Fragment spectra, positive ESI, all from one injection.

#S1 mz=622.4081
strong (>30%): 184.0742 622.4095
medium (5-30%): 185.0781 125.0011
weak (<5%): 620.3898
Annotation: Ion C31H61NO9P+, likely [M+H]+ of C31H60NO9P; structure open. Class: Glycerophospholipids. Estimated probability 0.86. Elutes at 553 s.
Peaks:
  125.0011: C2H6O4P+
  184.0742: C5H15NO4P+
  622.4095: C31H61NO9P+ (precursor)

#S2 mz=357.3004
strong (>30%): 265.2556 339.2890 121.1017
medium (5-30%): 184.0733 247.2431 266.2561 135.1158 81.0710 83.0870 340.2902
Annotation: Composition C21H41O4+; not identified further. A better scan would help confirm this. Elutes at 624 s.

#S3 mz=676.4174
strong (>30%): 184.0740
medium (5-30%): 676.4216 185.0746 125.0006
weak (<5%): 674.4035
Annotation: Likely the lipid PC 26:3;O2 (C34H62NO10P, [M+H]+). Estimated probability 0.86. Elutes at 548 s.
Peaks:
  125.0006: C2H6O4P+
  184.0740: C5H15NO4P+
  676.4216: C34H63NO10P+ (precursor)

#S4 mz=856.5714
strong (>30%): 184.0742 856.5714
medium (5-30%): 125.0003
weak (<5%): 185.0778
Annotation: Ion formula probably C46H83NO11P+. A better scan would help confirm this. Estimated probability 0.76. Elutes at 691 s.
Peaks:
  125.0003: C2H6O4P+
  184.0742: C5H15NO4P+
  856.5714: C46H83NO11P+ (precursor)

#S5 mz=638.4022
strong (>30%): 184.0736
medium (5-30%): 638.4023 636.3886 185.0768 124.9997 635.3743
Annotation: A weak lead: PC 23:1;O2, C31H60NO10P, [M+H]+. Estimated probability 0.80. Elutes at 534 s.
Peaks:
  124.9997: C2H6O4P+
  184.0736: C5H15NO4P+
  638.4023: C31H61NO10P+ (precursor)

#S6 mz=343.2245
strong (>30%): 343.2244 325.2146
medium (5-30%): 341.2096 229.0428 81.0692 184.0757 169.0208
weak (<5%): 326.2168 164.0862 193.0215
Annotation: Ion formula probably C20H32NaO3+. Elutes at 524 s.

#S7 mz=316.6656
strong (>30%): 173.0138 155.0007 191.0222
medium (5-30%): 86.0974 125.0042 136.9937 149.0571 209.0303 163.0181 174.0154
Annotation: No confident match or formula. Elutes at 531 s.

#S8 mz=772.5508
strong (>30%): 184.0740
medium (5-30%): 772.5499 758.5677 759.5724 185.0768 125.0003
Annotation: Likely the lipid PC 34:3;O (C42H78NO9P, [M+H]+). Estimated probability 0.85. Elutes at 731 s.
Peaks:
  125.0003: C2H6O4P+
  184.0740: C5H15NO4P+
  772.5499: C42H79NO9P+ (precursor)

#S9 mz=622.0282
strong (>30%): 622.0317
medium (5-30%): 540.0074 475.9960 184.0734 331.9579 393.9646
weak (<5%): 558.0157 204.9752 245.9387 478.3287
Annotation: Neutral losses: CH2O2 + H2O to 558.0157. Elutes at 692 s.

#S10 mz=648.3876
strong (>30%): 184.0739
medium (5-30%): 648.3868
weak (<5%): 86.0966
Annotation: A weak lead: PC 24:3;O2, C32H58NO10P, [M+H]+. Estimated probability 0.57. Elutes at 540 s.
Peaks:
  86.0966: C5H12N+
  184.0739: C5H15NO4P+
  648.3868: C32H59NO10P+ (precursor)

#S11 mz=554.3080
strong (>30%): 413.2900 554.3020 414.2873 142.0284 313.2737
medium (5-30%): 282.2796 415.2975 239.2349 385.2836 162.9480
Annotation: Neutral losses: C2H8NO4P to 413.2900. Elutes at 511 s.

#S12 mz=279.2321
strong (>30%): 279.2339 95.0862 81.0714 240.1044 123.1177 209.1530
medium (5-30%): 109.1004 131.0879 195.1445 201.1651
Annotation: By mass alone: 123.1177 C9H15+, 95.0862 C7H11+. Elutes at 506 s.

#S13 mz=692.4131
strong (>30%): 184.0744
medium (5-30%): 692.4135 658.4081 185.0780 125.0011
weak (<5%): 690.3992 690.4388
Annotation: Ion C34H63NO11P+, likely [M+H]+ of C34H62NO11P; structure open. Class: Glycerophospholipids. Estimated probability 0.86. Elutes at 514 s.
Peaks:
  125.0011: C2H6O4P+
  184.0744: C5H15NO4P+
  692.4135: C34H63NO11P+ (precursor)

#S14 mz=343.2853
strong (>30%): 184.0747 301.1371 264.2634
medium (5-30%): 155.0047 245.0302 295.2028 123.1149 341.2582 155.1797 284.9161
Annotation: By mass alone: 155.1797 C11H23+. Elutes at 534 s.

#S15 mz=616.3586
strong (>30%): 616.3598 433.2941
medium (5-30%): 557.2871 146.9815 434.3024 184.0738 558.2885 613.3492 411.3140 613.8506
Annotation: Likely the lipid PC 21:1;O (C29H56NO9P, [M+Na]+). Estimated probability 0.89. Elutes at 532 s.
Peaks:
  146.9815: C2H5NaO4P+
  411.3140: C27H41NO2+•
  433.2941: C24H42NaO5+
  434.3024: C20H46NNaO5P+
  557.2871: C26H47NaO9P+
  616.3598: C29H56NNaO9P+ (precursor)

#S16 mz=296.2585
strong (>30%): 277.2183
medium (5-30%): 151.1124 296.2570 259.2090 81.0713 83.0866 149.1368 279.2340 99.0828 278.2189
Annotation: Ion formula probably C18H34NO2+. Much of the strong signal is not assigned to this ion. Elutes at 522 s.

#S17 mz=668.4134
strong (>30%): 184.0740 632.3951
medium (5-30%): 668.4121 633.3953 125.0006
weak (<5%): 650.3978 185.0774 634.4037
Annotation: A weak lead: PC 24:1;O3, C32H62NO11P, [M+H]+. Estimated probability 0.82. Elutes at 500 s.
Peaks:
  125.0006: C2H6O4P+
  184.0740: C5H15NO4P+
  632.3951: C32H59NO9P+
  668.4121: C32H63NO11P+ (precursor)

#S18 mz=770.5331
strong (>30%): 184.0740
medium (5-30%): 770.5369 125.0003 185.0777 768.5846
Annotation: A weak lead: PC 34:4;O, C42H76NO9P, [M+H]+. Estimated probability 0.66. Elutes at 681 s.
Peaks:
  125.0003: C2H6O4P+
  184.0740: C5H15NO4P+
  770.5369: C42H77NO9P+ (precursor)

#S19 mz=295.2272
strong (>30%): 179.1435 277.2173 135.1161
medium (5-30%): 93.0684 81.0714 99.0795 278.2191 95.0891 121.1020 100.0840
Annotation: Ion formula probably C18H31O3+. A better scan would help confirm this. Elutes at 518 s.

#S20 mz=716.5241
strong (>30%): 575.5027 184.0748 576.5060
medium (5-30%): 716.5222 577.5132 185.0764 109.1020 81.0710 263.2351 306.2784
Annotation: Composition C39H75NO8P+; not identified further. Elutes at 690 s.

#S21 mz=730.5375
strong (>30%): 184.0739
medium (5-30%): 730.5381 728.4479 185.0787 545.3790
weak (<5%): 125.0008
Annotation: Ion C40H77NO8P+, likely [M+H]+ of C40H76NO8P; structure open. Class: Glycerophospholipids. A better scan would help confirm this. Estimated probability 0.92. Elutes at 556 s.
Peaks:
  125.0008: C2H6O4P+
  184.0739: C5H15NO4P+
  730.5381: C40H77NO8P+ (precursor)

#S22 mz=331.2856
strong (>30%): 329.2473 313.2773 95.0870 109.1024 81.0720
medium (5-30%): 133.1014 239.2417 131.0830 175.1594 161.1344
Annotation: Neutral losses: H2O to 313.2773. Elutes at 612 s.

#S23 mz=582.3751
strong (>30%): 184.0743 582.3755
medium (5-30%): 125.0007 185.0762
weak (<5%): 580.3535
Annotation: Ion C28H57NO9P+, likely [M+H]+ of C28H56NO9P; structure open. Class: Glycerophospholipids. Estimated probability 0.83. Elutes at 513 s.
Peaks:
  125.0007: C2H6O4P+
  184.0743: C5H15NO4P+
  582.3755: C28H57NO9P+ (precursor)

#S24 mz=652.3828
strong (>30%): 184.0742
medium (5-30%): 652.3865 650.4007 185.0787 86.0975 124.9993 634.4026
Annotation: A weak lead: PS 25:1;O, C31H58NO11P, [M+H]+. This spectrum alone may not be enough to confirm it. Estimated probability 0.54. Elutes at 517 s.
Peaks:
  86.0975: C5H12N+
  184.0742: C5H15NO4P+
  652.3865: C31H59NO11P+ (precursor)

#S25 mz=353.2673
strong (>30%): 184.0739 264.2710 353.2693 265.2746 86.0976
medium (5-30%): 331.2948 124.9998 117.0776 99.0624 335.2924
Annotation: Unassigned. Elutes at 612 s.

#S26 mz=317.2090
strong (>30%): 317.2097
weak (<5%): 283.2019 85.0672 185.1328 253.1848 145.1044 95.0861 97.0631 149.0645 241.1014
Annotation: Composition C18H30NaO3+; not identified further. This ion alone may not settle the call. Elutes at 523 s.

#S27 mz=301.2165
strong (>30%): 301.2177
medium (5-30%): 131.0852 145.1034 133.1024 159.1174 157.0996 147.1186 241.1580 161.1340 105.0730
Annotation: Composition C20H29O2+; not identified further. Elutes at 498 s.

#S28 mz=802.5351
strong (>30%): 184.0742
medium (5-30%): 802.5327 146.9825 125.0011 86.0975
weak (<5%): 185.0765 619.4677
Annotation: Ion formula probably C44H78NNaO8P+. Class: Glycerophospholipids. Estimated probability 0.87. Elutes at 608 s.
Peaks:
  86.0975: C5H12N+
  146.9825: C2H5NaO4P+
  802.5327: C44H78NNaO8P+ (precursor)

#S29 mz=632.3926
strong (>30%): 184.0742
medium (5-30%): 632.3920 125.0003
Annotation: A weak lead: PC 24:3;O, C32H58NO9P, [M+H]+. Estimated probability 0.82. Elutes at 552 s.
Peaks:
  125.0003: C2H6O4P+
  184.0742: C5H15NO4P+
  632.3920: C32H59NO9P+ (precursor)

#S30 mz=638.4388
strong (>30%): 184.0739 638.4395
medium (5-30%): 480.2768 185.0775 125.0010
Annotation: A weak lead: PC O-24:1;O2, C32H64NO9P, [M+H]+. Estimated probability 0.78. Elutes at 545 s.
Peaks:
  125.0010: C2H6O4P+
  184.0739: C5H15NO4P+
  638.4395: C32H65NO9P+ (precursor)

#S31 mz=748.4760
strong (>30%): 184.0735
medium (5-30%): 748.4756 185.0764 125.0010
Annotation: A weak lead: PC 30:3;O3, C38H70NO11P, [M+H]+. Estimated probability 0.60. Elutes at 597 s.
Peaks:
  125.0010: C2H6O4P+
  184.0735: C5H15NO4P+
  748.4756: C38H71NO11P+ (precursor)

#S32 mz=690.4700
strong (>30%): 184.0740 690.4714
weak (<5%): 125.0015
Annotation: A weak lead: PC 28:2;O, C36H68NO9P, [M+H]+. Estimated probability 0.76. Elutes at 629 s.
Peaks:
  184.0740: C5H15NO4P+
  690.4714: C36H69NO9P+ (precursor)

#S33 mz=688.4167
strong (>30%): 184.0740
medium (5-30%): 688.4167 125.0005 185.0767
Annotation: Ion C35H63NO10P+, likely [M+H]+ of C35H62NO10P; structure open. Estimated probability 0.85. Elutes at 552 s.
Peaks:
  125.0005: C2H6O4P+
  184.0740: C5H15NO4P+
  688.4167: C35H63NO10P+ (precursor)

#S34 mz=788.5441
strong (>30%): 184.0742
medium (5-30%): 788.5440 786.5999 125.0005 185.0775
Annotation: Likely the lipid PS 36:2 (C42H78NO10P, [M+H]+). Estimated probability 0.84. Elutes at 699 s.
Peaks:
  125.0005: C2H6O4P+
  184.0742: C5H15NO4P+
  788.5440: C42H79NO10P+ (precursor)

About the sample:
Species: Mus musculus
Instrument: maXis 4G
Preparation in this study: Plasma extracted with 100% methanol, lyophilized, resuspended in 50:50 methanol:water; undiluted and 10x dilution injected; LC-MS/MS on maXis 4G qTOF.
Material: portal vein blood plasma
Dose: undiluted
Extract: methanol
Setting: germ-free
Title: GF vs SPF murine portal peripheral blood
